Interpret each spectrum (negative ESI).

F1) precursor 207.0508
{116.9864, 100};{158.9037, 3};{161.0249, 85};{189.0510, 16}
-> Best ion formula, uncertain: C7H11O7-. This ion alone may not settle the call. Much of the strong signal is not assigned to this ion. The spectrum may be mixed. Retention time: 728 s. Energy setting: 35.

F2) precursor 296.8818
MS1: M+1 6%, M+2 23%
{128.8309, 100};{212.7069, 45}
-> Reads as inorganic or metal-containing ion. This scan alone may not settle the call. Retention time: 696 s. Energy setting: 35.

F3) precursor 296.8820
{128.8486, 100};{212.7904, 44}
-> Reads as inorganic or metal-containing ion. This scan alone may not settle the call. Retention time: 687 s. Energy setting: 35.

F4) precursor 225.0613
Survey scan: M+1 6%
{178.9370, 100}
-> Best ion formula, uncertain: C7H13O8-. Much of the strong signal is not assigned to this ion. Retention time: 723 s. Energy setting: 35.

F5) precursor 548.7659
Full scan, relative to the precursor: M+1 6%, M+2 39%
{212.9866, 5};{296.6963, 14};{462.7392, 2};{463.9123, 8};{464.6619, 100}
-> Reads as inorganic or metal-containing ion. Retention time: 693 s. Energy setting: 35.

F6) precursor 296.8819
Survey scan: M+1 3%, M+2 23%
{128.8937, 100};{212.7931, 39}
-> Reads as inorganic or metal-containing ion. This scan alone may not settle the call. Retention time: 692 s. Energy setting: 35.

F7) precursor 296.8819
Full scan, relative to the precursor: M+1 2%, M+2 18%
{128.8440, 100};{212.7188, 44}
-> Reads as inorganic or metal-containing ion. This scan alone may not settle the call. Retention time: 695 s. Energy setting: 35.

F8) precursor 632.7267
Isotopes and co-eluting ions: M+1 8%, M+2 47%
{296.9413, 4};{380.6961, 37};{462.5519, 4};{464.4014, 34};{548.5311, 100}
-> Reads as inorganic or metal-containing ion. Retention time: 694 s. Energy setting: 35.

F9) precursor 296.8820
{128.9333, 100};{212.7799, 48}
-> Reads as inorganic or metal-containing ion. This scan alone may not settle the call. Retention time: 700 s. Energy setting: 35.

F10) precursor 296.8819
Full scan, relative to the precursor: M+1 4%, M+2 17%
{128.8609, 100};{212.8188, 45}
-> Reads as inorganic or metal-containing ion. This scan alone may not settle the call. Retention time: 693 s. Energy setting: 35.

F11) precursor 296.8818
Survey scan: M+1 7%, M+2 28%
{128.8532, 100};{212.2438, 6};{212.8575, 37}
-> Reads as inorganic or metal-containing ion. This scan alone may not settle the call. Retention time: 690 s. Energy setting: 35.

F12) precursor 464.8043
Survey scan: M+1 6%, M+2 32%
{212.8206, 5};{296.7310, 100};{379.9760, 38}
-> Reads as inorganic or metal-containing ion. Retention time: 694 s. Energy setting: 35.

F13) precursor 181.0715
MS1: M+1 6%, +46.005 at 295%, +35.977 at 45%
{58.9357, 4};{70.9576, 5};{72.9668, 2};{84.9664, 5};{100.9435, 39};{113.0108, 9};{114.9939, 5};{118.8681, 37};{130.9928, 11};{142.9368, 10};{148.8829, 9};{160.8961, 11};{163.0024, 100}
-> Best ion formula, uncertain: C6H13O6-. Much of the strong signal is not assigned to this ion. Retention time: 738 s. Energy setting: 35.

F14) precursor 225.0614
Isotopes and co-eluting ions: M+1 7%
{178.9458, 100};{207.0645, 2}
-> The ion is C7H13O8-. This scan alone may not settle the call. Much of the strong signal is not assigned to this ion. Retention time: 721 s. Energy setting: 35.

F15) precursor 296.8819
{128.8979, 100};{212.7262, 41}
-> Reads as inorganic or metal-containing ion. This scan alone may not settle the call. Retention time: 688 s. Energy setting: 35.

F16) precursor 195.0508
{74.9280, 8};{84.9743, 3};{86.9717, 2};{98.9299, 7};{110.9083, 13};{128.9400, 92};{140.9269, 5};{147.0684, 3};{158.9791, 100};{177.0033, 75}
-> Best ion formula, uncertain: C6H11O7-. This scan alone may not settle the call. Much of the strong signal is not assigned to this ion. Retention time: 719 s. Energy setting: 35.

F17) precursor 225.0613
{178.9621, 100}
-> The ion is C7H13O8-. This scan alone may not settle the call. Much of the strong signal is not assigned to this ion. Retention time: 710 s. Energy setting: 35.

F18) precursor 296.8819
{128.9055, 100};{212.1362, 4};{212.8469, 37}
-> Reads as inorganic or metal-containing ion. This scan alone may not settle the call. Retention time: 700 s. Energy setting: 35.

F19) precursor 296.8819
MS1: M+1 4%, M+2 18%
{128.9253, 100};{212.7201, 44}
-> Reads as inorganic or metal-containing ion. This scan alone may not settle the call. Retention time: 698 s. Energy setting: 35.

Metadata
Listed for the study as a whole: Petroselinum crispum, blank sample
Acquired on: LTQ-FT (Thermo Fisher Scientific)
Sample metadata: organism: Petroselinum crispum; treatment: cultivation shelf grown; tissue: shoot; cultivar: Paramount
Data set: LC-MS analysis of parsley
Repository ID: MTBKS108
